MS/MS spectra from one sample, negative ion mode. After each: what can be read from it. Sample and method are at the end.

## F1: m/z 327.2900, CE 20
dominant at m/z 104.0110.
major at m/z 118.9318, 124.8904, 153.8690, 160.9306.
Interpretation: Composition C20H39O3-; not identified further. Some main peaks are unassigned, so the spectrum may be mixed. Elutes at 185 s.

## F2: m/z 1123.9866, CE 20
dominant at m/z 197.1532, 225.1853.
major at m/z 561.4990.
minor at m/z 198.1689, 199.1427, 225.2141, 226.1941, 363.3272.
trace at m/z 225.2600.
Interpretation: Ion formula probably C72H131O8-. Elutes at 278 s.
Peaks:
363.3272 C24H43O2-
225.1853 C14H25O2-
197.1532 C12H21O2-

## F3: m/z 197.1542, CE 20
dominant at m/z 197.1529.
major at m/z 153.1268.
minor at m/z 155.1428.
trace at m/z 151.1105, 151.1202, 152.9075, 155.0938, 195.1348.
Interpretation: Composition C12H21O2-; not identified further. This scan alone may not settle the call. Elutes at 275 s.

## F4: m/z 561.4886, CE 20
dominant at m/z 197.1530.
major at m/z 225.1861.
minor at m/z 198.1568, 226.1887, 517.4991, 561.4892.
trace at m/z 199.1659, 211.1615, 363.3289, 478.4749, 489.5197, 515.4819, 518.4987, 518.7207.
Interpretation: Ion C36H65O4-, likely [M-H]- of C36H66O4; structure open. Elutes at 277 s.
Peaks:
561.4892 precursor
517.4991 C35H65O2- loss of CO2
225.1861 C14H25O2-
197.1530 C12H21O2-

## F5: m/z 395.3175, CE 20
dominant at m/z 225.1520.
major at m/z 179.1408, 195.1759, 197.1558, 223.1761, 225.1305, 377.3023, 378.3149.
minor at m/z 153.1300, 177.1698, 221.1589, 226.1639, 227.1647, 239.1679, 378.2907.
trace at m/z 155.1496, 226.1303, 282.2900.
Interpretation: Ion formula probably C24H43O4-. This scan alone may not settle the call. Some main peaks are unassigned, so the spectrum may be mixed. Elutes at 239 s.

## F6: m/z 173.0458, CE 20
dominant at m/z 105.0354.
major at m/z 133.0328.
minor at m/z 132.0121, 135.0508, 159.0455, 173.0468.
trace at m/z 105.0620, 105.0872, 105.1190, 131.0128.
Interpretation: Ion formula probably C7H9O5-. This ion alone may not settle the call. Elutes at 15 s.

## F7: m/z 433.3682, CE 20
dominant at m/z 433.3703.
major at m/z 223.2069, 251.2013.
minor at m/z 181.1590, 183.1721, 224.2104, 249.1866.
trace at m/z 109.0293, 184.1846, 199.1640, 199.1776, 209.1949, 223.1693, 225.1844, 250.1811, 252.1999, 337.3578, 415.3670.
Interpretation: Ion formula probably C28H49O3-. Elutes at 207 s.
Peaks:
433.3703 precursor
251.2013 C16H27O2-
249.1866 C16H25O2-
225.1844 C14H25O2-
223.2069 C15H27O-
223.1693 C14H23O2-
181.1590 C12H21O-
109.0293 C6H5O2-

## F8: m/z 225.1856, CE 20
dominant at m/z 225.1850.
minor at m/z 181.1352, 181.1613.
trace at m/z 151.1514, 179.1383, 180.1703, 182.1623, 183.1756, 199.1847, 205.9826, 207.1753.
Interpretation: Composition C14H25O2-; not identified further. Elutes at 276 s.

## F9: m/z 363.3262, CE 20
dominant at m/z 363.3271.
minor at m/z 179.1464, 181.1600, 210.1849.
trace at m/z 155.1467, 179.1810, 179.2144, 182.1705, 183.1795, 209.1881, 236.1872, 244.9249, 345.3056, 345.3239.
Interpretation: Ion formula probably C24H43O2-. This scan alone may not settle the call. Elutes at 276 s.

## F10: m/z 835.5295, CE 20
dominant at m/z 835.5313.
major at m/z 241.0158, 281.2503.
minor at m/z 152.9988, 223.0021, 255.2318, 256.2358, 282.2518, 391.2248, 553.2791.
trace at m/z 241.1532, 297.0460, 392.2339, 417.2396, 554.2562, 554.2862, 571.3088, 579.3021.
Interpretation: Composition C43H80O13P-; not identified further. Elutes at 235 s.

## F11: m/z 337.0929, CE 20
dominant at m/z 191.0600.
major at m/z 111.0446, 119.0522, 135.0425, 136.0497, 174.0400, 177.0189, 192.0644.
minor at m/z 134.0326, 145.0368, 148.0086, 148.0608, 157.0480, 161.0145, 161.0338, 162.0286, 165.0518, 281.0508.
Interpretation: Composition C16H17O8-; not identified further. Some main peaks are unassigned, so the spectrum may be mixed. Elutes at 18 s.

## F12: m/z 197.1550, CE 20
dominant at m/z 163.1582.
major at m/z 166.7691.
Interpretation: Ion formula probably C12H21O2-. May be an in-source fragment. Some main peaks are unassigned, so the spectrum may be mixed. Elutes at 235 s.

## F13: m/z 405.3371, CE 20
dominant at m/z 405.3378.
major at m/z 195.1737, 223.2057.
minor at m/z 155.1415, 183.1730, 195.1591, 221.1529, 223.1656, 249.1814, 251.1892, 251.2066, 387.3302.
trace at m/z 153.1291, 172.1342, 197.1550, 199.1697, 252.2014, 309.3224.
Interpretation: Composition C26H45O3-; not identified further. This scan alone may not settle the call. Elutes at 265 s.

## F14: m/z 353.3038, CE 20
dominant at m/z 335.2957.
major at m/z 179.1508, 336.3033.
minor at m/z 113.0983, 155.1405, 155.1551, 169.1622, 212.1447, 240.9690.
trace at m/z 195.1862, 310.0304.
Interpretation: Ion formula probably C22H41O3-. This scan alone may not settle the call. Elutes at 209 s.
Peaks:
335.2957 C22H39O2- loss of H2O

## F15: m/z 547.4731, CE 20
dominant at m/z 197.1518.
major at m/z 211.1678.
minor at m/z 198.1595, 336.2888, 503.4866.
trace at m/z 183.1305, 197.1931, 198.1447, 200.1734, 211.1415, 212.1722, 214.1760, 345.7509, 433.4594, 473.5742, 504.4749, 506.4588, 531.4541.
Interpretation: Ion formula probably C35H63O4-. This scan alone may not settle the call. Some main peaks are unassigned, so the spectrum may be mixed. Elutes at 264 s.

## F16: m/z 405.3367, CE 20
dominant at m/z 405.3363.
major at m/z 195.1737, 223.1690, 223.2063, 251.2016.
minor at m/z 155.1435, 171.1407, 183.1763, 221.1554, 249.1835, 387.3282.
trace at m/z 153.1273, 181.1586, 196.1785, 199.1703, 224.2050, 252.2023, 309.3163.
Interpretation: Ion formula probably C26H45O3-. Elutes at 189 s.
Peaks:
405.3363 precursor
387.3282 C26H43O2- loss of H2O
309.3163 C21H41O- loss of C5H4O2
251.2016 C16H27O2-
223.2063 C15H27O-
223.1690 C14H23O2-
221.1554 C14H21O2-
199.1703 C12H23O2-
183.1763 C12H23O-
181.1586 C12H21O-
155.1435 C10H19O-
153.1273 C10H17O-

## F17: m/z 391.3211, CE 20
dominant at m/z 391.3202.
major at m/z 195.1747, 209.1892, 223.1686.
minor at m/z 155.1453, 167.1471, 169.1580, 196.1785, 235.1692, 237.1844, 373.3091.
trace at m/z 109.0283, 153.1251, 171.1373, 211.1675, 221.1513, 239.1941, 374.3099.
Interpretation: Ion formula probably C25H43O3-. This scan alone may not settle the call. Elutes at 179 s.
Peaks:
391.3202 precursor
373.3091 C25H41O2- loss of H2O
237.1844 C15H25O2-
235.1692 C15H23O2-
223.1686 C14H23O2-
195.1747 C13H23O-
109.0283 C6H5O2-

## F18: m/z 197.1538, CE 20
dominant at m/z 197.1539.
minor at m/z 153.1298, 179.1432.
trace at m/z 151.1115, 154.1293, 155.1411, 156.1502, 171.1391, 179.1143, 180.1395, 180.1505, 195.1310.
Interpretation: Composition C12H21O2-; not identified further. This scan alone may not settle the call. Elutes at 254 s.

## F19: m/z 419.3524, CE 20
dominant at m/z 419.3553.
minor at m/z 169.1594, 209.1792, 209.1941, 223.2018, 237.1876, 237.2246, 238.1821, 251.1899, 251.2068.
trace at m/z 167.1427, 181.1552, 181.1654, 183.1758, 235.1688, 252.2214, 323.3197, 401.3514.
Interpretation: Ion formula probably C27H47O3-. Elutes at 198 s.

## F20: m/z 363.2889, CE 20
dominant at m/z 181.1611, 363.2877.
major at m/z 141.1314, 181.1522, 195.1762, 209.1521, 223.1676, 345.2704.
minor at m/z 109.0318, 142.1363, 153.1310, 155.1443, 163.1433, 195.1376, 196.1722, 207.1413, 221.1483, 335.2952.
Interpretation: Ion formula probably C23H39O3-. This scan alone may not settle the call. Elutes at 158 s.

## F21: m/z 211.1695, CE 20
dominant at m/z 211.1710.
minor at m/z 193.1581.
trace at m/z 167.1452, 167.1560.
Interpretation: Composition C13H23O2-; not identified further. This scan alone may not settle the call. Elutes at 264 s.

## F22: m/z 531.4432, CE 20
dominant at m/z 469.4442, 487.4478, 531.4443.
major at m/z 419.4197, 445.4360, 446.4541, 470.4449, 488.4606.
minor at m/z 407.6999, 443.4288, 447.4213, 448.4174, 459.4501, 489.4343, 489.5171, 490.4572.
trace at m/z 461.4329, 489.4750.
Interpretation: Ion formula probably C34H59O4-. This scan alone may not settle the call. Elutes at 261 s.

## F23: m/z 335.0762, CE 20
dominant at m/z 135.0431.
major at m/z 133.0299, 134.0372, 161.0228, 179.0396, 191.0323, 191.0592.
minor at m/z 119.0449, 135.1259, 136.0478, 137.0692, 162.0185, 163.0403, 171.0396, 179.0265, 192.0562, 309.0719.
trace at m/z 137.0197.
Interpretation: Ion formula probably C16H15O8-. This scan alone may not settle the call. Some main peaks are unassigned, so the spectrum may be mixed. Elutes at 15 s.

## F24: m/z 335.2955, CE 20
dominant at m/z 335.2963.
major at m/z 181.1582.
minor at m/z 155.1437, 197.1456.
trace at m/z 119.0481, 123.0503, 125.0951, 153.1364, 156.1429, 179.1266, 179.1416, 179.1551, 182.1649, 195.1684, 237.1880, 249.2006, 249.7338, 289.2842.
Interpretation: Ion formula probably C22H39O2-. This ion alone may not settle the call. Elutes at 241 s.
Peaks:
335.2963 precursor
181.1582 C12H21O-
155.1437 C10H19O-

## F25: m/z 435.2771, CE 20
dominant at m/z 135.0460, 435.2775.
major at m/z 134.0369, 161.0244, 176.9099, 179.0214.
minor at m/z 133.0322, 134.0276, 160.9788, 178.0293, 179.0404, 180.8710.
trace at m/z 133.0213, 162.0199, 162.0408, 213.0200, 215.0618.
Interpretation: Ion formula probably C25H39O6-. This scan alone may not settle the call. Elutes at 37 s.

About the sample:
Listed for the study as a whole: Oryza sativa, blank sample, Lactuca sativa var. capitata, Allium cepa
Mass spectrometer: Waters Xevo G2 Q-Tof
This injection: tissue: shoot system; organism: Houttuynia cordata
Dataset: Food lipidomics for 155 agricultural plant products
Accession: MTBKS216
